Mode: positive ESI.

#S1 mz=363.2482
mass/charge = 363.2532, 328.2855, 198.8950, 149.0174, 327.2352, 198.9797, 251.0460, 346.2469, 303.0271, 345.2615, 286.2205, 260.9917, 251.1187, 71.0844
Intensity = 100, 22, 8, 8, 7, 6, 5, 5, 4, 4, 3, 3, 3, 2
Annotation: Composition C20H36NaO4+; not identified further. This ion alone may not settle the call. Observed at 216 s.

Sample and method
Source: Homo sapiens
Study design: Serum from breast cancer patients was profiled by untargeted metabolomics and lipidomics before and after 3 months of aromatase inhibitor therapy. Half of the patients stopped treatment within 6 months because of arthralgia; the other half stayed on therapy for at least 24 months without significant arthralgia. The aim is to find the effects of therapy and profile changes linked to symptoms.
Treatment: aromatase inhibitor therapy
Method: positive mode
Clinical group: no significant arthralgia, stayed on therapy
Time: 3 months
Material: serum
Dataset: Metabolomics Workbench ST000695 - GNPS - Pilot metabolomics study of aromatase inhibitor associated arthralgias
